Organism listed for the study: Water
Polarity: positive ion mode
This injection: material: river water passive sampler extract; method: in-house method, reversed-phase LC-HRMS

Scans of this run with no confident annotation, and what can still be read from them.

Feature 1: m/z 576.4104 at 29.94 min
(89.0602,100) <C4H9O2+ from *CCOCCO>,
(57.0707,60) <C4H9+ from *C(C)(C)C>,
(133.0858,44) <C6H13O3+ from *CCOCCOCCO>,
(121.0650,18) <C8H9O+>,
(277.2153,16) <C18H29O2+ from *CCOCCOc1ccc(C(C)(C)CC(C)(C)C)cc1>,
(233.1896,15) <C16H25O+ from *CCOc1ccc(C(C)(C)CC(C)(C)C)cc1>,
(165.0910,13) <C10H13O2+>,
(87.0446,13) <C4H7O2+>,
(147.0804,6) <C10H11O+>,
(177.1123,6) <C8H17O4+ from *CCOCCOCCOCCO>
-> Likely Anapoe-X-114, CC(C)(C)CC(C)(C)c1ccc(OCCOCCOCCOCCOCCOCCOCCOCCO)cc1 (C30H54O9, [M+NH4]+).
Structure candidates for C30H54O9 [M+NH4]+, most likely first: Anapoe-X-114, CC(C)(C)CC(C)(C)c1ccc(OCCOCCOCCOCCOCCOCCOCCOCCO)cc1 0.72; something else 0.28

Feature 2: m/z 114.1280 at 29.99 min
(71.0863,100) <C5H11+ loss of C2H5N>,
(70.0659,41) <C4H8N+ loss of C3H8>,
(98.0968,41) <C6H12N+ loss of CH4>,
(55.0551,28) <C4H7+ loss of C3H9N>,
(70.0738,14),
(53.0030,13),
(74.0971,12) <C4H12N+ loss of C3H4>,
(56.0583,12),
(58.0658,10) <C3H8N+ loss of C4H8>,
(69.8904,7)
-> Likely formula C7H15N ([M+H]+, ion C7H16N+). A better scan would help confirm this.
Structure candidates for C7H15N [M+H]+, most likely first: Azocane, C1CCCNCCC1 0.08; 2,6-Dimethylpiperidine, CC1CCCC(C)N1 0.03; something else 0.89

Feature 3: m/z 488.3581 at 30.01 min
(89.0602,100),
(133.0860,52),
(57.0708,50) <C4H9+ from *C(C)(C)C>,
(121.0650,38) <C8H9O+>,
(165.0909,32) <C10H13O2+>,
(277.2159,20),
(233.1896,17) <C16H25O+ from *CCOc1ccc(C(C)(C)CC(C)(C)C)cc1>,
(147.0801,9) <C10H11O+>,
(209.1174,8) <C12H17O3+>,
(87.0445,7) <C4H7O2+>
-> Likely CC(C)(C)CC(C)(C)c1ccc(OCCOCCOCCOCCOCCOCCO)cc1 (C26H46O7, [M+NH4]+). Likely class: Benzene and substituted derivatives.
Structure candidates for C26H46O7 [M+NH4]+, most likely first: CC(C)(C)CC(C)(C)c1ccc(OCCOCCOCCOCCOCCOCCO)cc1 0.76; something else 0.24

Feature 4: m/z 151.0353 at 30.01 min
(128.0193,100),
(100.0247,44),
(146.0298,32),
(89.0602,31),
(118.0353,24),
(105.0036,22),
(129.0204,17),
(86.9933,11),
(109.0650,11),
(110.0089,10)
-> Reads as magnesium adduct ion (MgC5H7N2O2+).

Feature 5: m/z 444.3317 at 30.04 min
(89.0602,100),
(57.0708,57) <C4H9+ from *C(C)(C)C>,
(121.0649,56) <C8H9O+>,
(133.0859,55),
(165.0910,40) <C10H13O2+>,
(315.1797,15) <C16H27O6+ from *c1ccc(OCCOCCOCCOCCOCCO)cc1>,
(277.2158,13),
(209.1169,11) <C12H17O3+>,
(233.1899,10) <C16H25O+ from *CCOc1ccc(C(C)(C)CC(C)(C)C)cc1>,
(147.0806,7) <C10H11O+>
-> Likely CC(C)(C)CC(C)(C)c1ccc(OCCOCCOCCOCCOCCO)cc1 (C24H42O6, [M+NH4]+).
Structure candidates for C24H42O6 [M+NH4]+, most likely first: CC(C)(C)CC(C)(C)c1ccc(OCCOCCOCCOCCOCCO)cc1 0.75; something else 0.25

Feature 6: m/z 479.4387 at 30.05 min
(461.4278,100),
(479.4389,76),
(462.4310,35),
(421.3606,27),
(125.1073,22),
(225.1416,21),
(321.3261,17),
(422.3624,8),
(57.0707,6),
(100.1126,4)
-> Precursor loses H2O to 461.4278. Fragments with one fitting formula: 125.1073 C7H13N2+.

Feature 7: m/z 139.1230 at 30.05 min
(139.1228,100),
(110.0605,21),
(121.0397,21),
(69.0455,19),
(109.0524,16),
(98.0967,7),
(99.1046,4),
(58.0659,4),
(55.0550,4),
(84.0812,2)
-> Fragments with one fitting formula: 98.0967 C6H12N+, 84.0812 C5H10N+.

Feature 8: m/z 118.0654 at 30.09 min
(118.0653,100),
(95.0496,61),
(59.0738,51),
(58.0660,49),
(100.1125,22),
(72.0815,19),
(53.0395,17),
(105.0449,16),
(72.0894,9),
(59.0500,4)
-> Best ion formula, uncertain: C8H8N+. The call may need more than this one scan.

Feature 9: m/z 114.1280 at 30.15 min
(71.0863,100) <C5H11+ loss of C2H5N>,
(70.0659,47) <C4H8N+ loss of C3H8>,
(55.0549,13) <C4H7+ loss of C3H9N>,
(74.0971,11) <C4H12N+ loss of C3H4>,
(56.0583,10),
(98.0969,10) <C6H12N+ loss of CH4>,
(98.1049,7),
(56.0501,7) <C3H6N+ loss of C4H10>,
(72.0450,7),
(67.0160,5)
-> Best ion formula, uncertain: C7H16N+.

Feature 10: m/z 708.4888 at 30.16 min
(89.0602,100) <C4H9O2+ from *CCOCCO>,
(57.0708,58) <C4H9+ from *C(C)(C)C>,
(133.0859,53) <C6H13O3+ from *CCOCCOCCO>,
(233.1897,25) <C16H25O+ from *CCOc1ccc(C(C)(C)CC(C)(C)C)cc1>,
(277.2160,22) <C18H29O2+ from *CCOCCOc1ccc(C(C)(C)CC(C)(C)C)cc1>,
(87.0446,19) <C4H7O2+>,
(121.0649,15) <C8H9O+>,
(147.0804,10) <C10H11O+>,
(165.0907,10) <C10H13O2+>,
(177.1123,6) <C8H17O4+ from *CCOCCOCCOCCO>
-> Likely Octoxynol-11, CC(C)(C)CC(C)(C)c1ccc(OCCOCCOCCOCCOCCOCCOCCOCCOCCOCCOCCO)cc1 (C36H66O12, [M+NH4]+). Likely class: Benzene and substituted derivatives.
Structure candidates for C36H66O12 [M+NH4]+, most likely first: Octoxynol-11, CC(C)(C)CC(C)(C)c1ccc(OCCOCCOCCOCCOCCOCCOCCOCCOCCOCCOCCO)cc1 0.76; CCCCCCCCc1ccc(OCCOCCOCCOCCOCCOCCOCCOCCOCCOCCOCCO)cc1 0.03; something else 0.21

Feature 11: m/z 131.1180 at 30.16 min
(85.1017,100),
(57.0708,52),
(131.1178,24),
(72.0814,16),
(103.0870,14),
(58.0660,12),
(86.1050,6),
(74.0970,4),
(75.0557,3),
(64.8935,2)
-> Likely formula C6H14N2O ([M+H]+, ion C6H15N2O+).

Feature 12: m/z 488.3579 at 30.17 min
(89.0602,100),
(133.0859,59),
(57.0707,54) <C4H9+ from *C(C)(C)C>,
(121.0649,40) <C8H9O+>,
(165.0909,34) <C10H13O2+>,
(277.2157,22),
(233.1896,20) <C16H25O+ from *CCOc1ccc(C(C)(C)CC(C)(C)C)cc1>,
(147.0802,11) <C10H11O+>,
(209.1166,9) <C12H17O3+>,
(177.1120,8)
-> Likely CC(C)(C)CC(C)(C)c1ccc(OCCOCCOCCOCCOCCOCCO)cc1 (C26H46O7, [M+NH4]+).
Structure candidates for C26H46O7 [M+NH4]+, most likely first: CC(C)(C)CC(C)(C)c1ccc(OCCOCCOCCOCCOCCOCCO)cc1 0.76; something else 0.24

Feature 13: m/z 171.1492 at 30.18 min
(100.1124,100) <C6H14N+ loss of C3H5NO>,
(74.0607,90) <C3H8NO+ loss of C6H11N>,
(171.1490,73) <precursor>,
(109.1014,48) <C8H13+ loss of CH6N2O>,
(126.0913,43) <C7H12NO+ loss of C2H7N>,
(99.0808,34) <C6H11O+ loss of C3H8N2>,
(130.1589,34),
(58.0660,23) <C3H8N+>,
(67.0550,21) <C5H7+>,
(89.0715,17) <C3H9N2O+ loss of C6H10>
-> Likely formula C9H18N2O ([M+H]+, ion C9H19N2O+).

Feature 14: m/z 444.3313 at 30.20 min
(89.0602,100),
(57.0708,68) <C4H9+ from *C(C)(C)C>,
(121.0649,61) <C8H9O+>,
(133.0859,58),
(165.0909,46) <C10H13O2+>,
(277.2151,17),
(209.1172,15) <C12H17O3+>,
(315.1786,13),
(233.1901,13) <C16H25O+ from *CCOc1ccc(C(C)(C)CC(C)(C)C)cc1>,
(147.0802,9) <C10H11O+>
-> Likely CC(C)(C)CC(C)(C)c1ccc(OCCOCCOCCOCCOCCO)cc1 (C24H42O6, [M+NH4]+). Likely class: Benzene and substituted derivatives.
Structure candidates for C24H42O6 [M+NH4]+, most likely first: CC(C)(C)CC(C)(C)c1ccc(OCCOCCOCCOCCOCCO)cc1 0.75; something else 0.25

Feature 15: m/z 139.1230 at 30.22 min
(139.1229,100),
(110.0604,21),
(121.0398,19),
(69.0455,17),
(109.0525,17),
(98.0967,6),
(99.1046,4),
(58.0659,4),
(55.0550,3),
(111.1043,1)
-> Fragments with one fitting formula: 98.0967 C6H12N+.

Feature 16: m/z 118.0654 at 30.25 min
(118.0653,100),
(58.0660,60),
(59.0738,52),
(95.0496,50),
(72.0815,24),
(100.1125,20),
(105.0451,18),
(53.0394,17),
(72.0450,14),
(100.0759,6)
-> Best ion formula, uncertain: C8H8N+. The call may need more than this one scan.

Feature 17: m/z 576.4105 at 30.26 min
(89.0602,100) <C4H9O2+ from *CCOCCO>,
(57.0708,65) <C4H9+ from *C(C)(C)C>,
(133.0860,45) <C6H13O3+ from *CCOCCOCCO>,
(121.0649,19) <C8H9O+>,
(277.2162,15) <C18H29O2+ from *CCOCCOc1ccc(C(C)(C)CC(C)(C)C)cc1>,
(233.1899,14) <C16H25O+ from *CCOc1ccc(C(C)(C)CC(C)(C)C)cc1>,
(87.0446,14) <C4H7O2+>,
(165.0912,12) <C10H13O2+>,
(147.0804,8) <C10H11O+>,
(177.1127,5) <C8H17O4+ from *CCOCCOCCOCCO>
-> Likely Anapoe-X-114, CC(C)(C)CC(C)(C)c1ccc(OCCOCCOCCOCCOCCOCCOCCOCCO)cc1 (C30H54O9, [M+NH4]+).
Structure candidates for C30H54O9 [M+NH4]+, most likely first: Anapoe-X-114, CC(C)(C)CC(C)(C)c1ccc(OCCOCCOCCOCCOCCOCCOCCOCCO)cc1 0.72; something else 0.28

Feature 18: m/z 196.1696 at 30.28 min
(69.0704,100) <C5H9+>,
(158.1541,92) <C9H20NO+ loss of C3H2>,
(55.0550,82) <C4H7+>,
(83.0861,62) <C6H11+>,
(130.1427,41)
-> Likely formula C12H21NO ([M+H]+, ion C12H22NO+).

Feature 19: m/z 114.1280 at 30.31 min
(71.0863,100) <C5H11+ loss of C2H5N>,
(70.0658,33) <C4H8N+ loss of C3H8>,
(98.0969,16) <C6H12N+ loss of CH4>,
(74.0971,15) <C4H12N+ loss of C3H4>,
(98.1049,10),
(70.0739,8),
(56.0584,8),
(72.0450,6)
-> Best ion formula, uncertain: C7H16N+.

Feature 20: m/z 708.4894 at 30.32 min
(89.0602,100) <C4H9O2+ from *CCOCCO>,
(133.0859,50) <C6H13O3+ from *CCOCCOCCO>,
(57.0708,50) <C4H9+ from *C(C)(C)C>,
(87.0446,21) <C4H7O2+>,
(277.2160,20) <C18H29O2+ from *CCOCCOc1ccc(C(C)(C)CC(C)(C)C)cc1>,
(233.1898,19) <C16H25O+ from *CCOc1ccc(C(C)(C)CC(C)(C)C)cc1>,
(121.0648,14) <C8H9O+>,
(147.0804,10) <C10H11O+>,
(165.0911,9) <C10H13O2+>,
(177.1123,6) <C8H17O4+ from *CCOCCOCCOCCO>
-> Likely Octoxynol-11, CC(C)(C)CC(C)(C)c1ccc(OCCOCCOCCOCCOCCOCCOCCOCCOCCOCCOCCO)cc1 (C36H66O12, [M+NH4]+).
Structure candidates for C36H66O12 [M+NH4]+, most likely first: Octoxynol-11, CC(C)(C)CC(C)(C)c1ccc(OCCOCCOCCOCCOCCOCCOCCOCCOCCOCCOCCO)cc1 0.76; CCCCCCCCc1ccc(OCCOCCOCCOCCOCCOCCOCCOCCOCCOCCOCCO)cc1 0.03; something else 0.21

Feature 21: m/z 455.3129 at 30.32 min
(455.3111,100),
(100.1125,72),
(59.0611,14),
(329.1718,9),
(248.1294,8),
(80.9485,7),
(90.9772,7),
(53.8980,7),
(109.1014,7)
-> Best ion formula, uncertain: C27H44NaO4+. Another ion of the same compound would help confirm this.

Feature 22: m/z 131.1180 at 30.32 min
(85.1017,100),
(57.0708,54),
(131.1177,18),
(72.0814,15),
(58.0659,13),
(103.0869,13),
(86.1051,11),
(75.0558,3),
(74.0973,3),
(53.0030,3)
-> Likely formula C6H14N2O ([M+H]+, ion C6H15N2O+).

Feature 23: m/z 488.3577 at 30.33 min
(89.0602,100),
(133.0860,51),
(57.0708,51) <C4H9+ from *C(C)(C)C>,
(121.0650,38) <C8H9O+>,
(165.0908,33) <C10H13O2+>,
(233.1895,18) <C16H25O+ from *CCOc1ccc(C(C)(C)CC(C)(C)C)cc1>,
(277.2157,17),
(87.0446,9) <C4H7O2+>,
(147.0804,9) <C10H11O+>,
(209.1170,9) <C12H17O3+>
-> Likely CC(C)(C)CC(C)(C)c1ccc(OCCOCCOCCOCCOCCOCCO)cc1 (C26H46O7, [M+NH4]+).
Structure candidates for C26H46O7 [M+NH4]+, most likely first: CC(C)(C)CC(C)(C)c1ccc(OCCOCCOCCOCCOCCOCCO)cc1 0.77; something else 0.23

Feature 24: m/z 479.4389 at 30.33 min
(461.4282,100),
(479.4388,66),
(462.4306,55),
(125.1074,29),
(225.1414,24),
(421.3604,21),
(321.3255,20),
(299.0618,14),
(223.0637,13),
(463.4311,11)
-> Precursor loses H2O to 461.4282. Fragments with one fitting formula: 125.1074 C7H13N2+.

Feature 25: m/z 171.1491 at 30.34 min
(100.1125,100) <C6H14N+ loss of C3H5NO>,
(74.0608,78) <C3H8NO+ loss of C6H11N>,
(171.1491,72) <precursor>,
(126.0915,45) <C7H12NO+ loss of C2H7N>,
(109.1014,42) <C8H13+ loss of CH6N2O>,
(130.1591,35),
(99.0808,30) <C6H11O+ loss of C3H8N2>,
(58.0660,24) <C3H8N+>,
(112.1122,19) <C7H14N+ loss of C2H5NO>,
(67.0550,18) <C5H7+>
-> Likely formula C9H18N2O ([M+H]+, ion C9H19N2O+).

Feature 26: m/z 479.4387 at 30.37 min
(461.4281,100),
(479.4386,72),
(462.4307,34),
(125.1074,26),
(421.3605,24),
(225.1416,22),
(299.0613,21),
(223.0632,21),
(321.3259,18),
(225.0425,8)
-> Precursor loses H2O to 461.4281. Fragments with one fitting formula: 125.1074 C7H13N2+.

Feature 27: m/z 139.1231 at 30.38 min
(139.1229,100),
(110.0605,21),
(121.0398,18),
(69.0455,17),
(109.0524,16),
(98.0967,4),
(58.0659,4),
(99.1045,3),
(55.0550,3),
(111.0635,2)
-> Best ion formula, uncertain: C8H15N2+. The call may need more than this one scan.

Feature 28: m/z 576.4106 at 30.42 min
(89.0602,100) <C4H9O2+ from *CCOCCO>,
(57.0708,59) <C4H9+ from *C(C)(C)C>,
(133.0859,45) <C6H13O3+ from *CCOCCOCCO>,
(121.0650,17) <C8H9O+>,
(233.1895,15) <C16H25O+ from *CCOc1ccc(C(C)(C)CC(C)(C)C)cc1>,
(277.2156,14) <C18H29O2+ from *CCOCCOc1ccc(C(C)(C)CC(C)(C)C)cc1>,
(165.0911,13) <C10H13O2+>,
(87.0446,12) <C4H7O2+>,
(177.1123,7) <C8H17O4+ from *CCOCCOCCOCCO>,
(147.0805,7) <C10H11O+>
-> Likely Anapoe-X-114, CC(C)(C)CC(C)(C)c1ccc(OCCOCCOCCOCCOCCOCCOCCOCCO)cc1 (C30H54O9, [M+NH4]+). Likely class: Benzene and substituted derivatives.
Structure candidates for C30H54O9 [M+NH4]+, most likely first: Anapoe-X-114, CC(C)(C)CC(C)(C)c1ccc(OCCOCCOCCOCCOCCOCCOCCOCCO)cc1 0.72; something else 0.28

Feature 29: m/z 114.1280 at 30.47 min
(71.0863,100) <C5H11+ loss of C2H5N>,
(70.0657,37) <C4H8N+ loss of C3H8>,
(98.0969,27) <C6H12N+ loss of CH4>,
(53.0030,13),
(70.0740,12),
(56.0584,11),
(55.0550,11) <C4H7+ loss of C3H9N>,
(74.0971,10) <C4H12N+ loss of C3H4>,
(98.9370,7),
(71.0052,6)
-> Best ion formula, uncertain: C7H16N+.

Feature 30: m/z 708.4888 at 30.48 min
(89.0602,100) <C4H9O2+ from *CCOCCO>,
(57.0708,52) <C4H9+ from *C(C)(C)C>,
(133.0859,48) <C6H13O3+ from *CCOCCOCCO>,
(233.1899,22) <C16H25O+ from *CCOc1ccc(C(C)(C)CC(C)(C)C)cc1>,
(87.0445,18) <C4H7O2+>,
(277.2156,17) <C18H29O2+ from *CCOCCOc1ccc(C(C)(C)CC(C)(C)C)cc1>,
(121.0649,15) <C8H9O+>,
(147.0804,9) <C10H11O+>,
(165.0909,8) <C10H13O2+>,
(177.1125,6) <C8H17O4+ from *CCOCCOCCOCCO>
-> Likely Octoxynol-11, CC(C)(C)CC(C)(C)c1ccc(OCCOCCOCCOCCOCCOCCOCCOCCOCCOCCOCCO)cc1 (C36H66O12, [M+NH4]+). Likely class: Benzene and substituted derivatives.
Structure candidates for C36H66O12 [M+NH4]+, most likely first: Octoxynol-11, CC(C)(C)CC(C)(C)c1ccc(OCCOCCOCCOCCOCCOCCOCCOCCOCCOCCOCCO)cc1 0.76; CCCCCCCCc1ccc(OCCOCCOCCOCCOCCOCCOCCOCCOCCOCCOCCO)cc1 0.03; something else 0.21

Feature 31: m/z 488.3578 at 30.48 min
(89.0602,100),
(133.0859,51),
(57.0708,50) <C4H9+ from *C(C)(C)C>,
(121.0649,37) <C8H9O+>,
(165.0909,32) <C10H13O2+>,
(277.2159,22),
(233.1898,18) <C16H25O+ from *CCOc1ccc(C(C)(C)CC(C)(C)C)cc1>,
(209.1167,9) <C12H17O3+>,
(177.1124,9),
(147.0802,8) <C10H11O+>
-> Likely CC(C)(C)CC(C)(C)c1ccc(OCCOCCOCCOCCOCCOCCO)cc1 (C26H46O7, [M+NH4]+).
Structure candidates for C26H46O7 [M+NH4]+, most likely first: CC(C)(C)CC(C)(C)c1ccc(OCCOCCOCCOCCOCCOCCO)cc1 0.77; something else 0.23

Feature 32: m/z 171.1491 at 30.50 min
(100.1124,100) <C6H14N+ loss of C3H5NO>,
(74.0607,74) <C3H8NO+ loss of C6H11N>,
(171.1490,65) <precursor>,
(126.0914,50) <C7H12NO+ loss of C2H7N>,
(109.1014,39) <C8H13+ loss of CH6N2O>,
(99.0808,35) <C6H11O+ loss of C3H8N2>,
(130.1590,35),
(58.0660,23) <C3H8N+>,
(112.1123,19) <C7H14N+ loss of C2H5NO>,
(67.0550,18) <C5H7+>
-> Likely formula C9H18N2O ([M+H]+, ion C9H19N2O+).

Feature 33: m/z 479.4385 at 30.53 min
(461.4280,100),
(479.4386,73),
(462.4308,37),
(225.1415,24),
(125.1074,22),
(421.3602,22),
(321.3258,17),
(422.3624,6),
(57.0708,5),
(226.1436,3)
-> Precursor loses H2O to 461.4280. Fragments with one fitting formula: 125.1074 C7H13N2+.

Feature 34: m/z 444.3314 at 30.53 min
(89.0602,100),
(121.0649,58) <C8H9O+>,
(133.0858,56),
(57.0708,55) <C4H9+ from *C(C)(C)C>,
(165.0910,37) <C10H13O2+>,
(315.1789,14),
(233.1896,13) <C16H25O+ from *CCOc1ccc(C(C)(C)CC(C)(C)C)cc1>,
(277.2159,13),
(209.1168,12) <C12H17O3+>,
(147.0811,9) <C10H11O+>
-> Likely CC(C)(C)CC(C)(C)c1ccc(OCCOCCOCCOCCOCCO)cc1 (C24H42O6, [M+NH4]+). Likely class: Benzene and substituted derivatives.
Structure candidates for C24H42O6 [M+NH4]+, most likely first: CC(C)(C)CC(C)(C)c1ccc(OCCOCCOCCOCCOCCO)cc1 0.75; something else 0.25
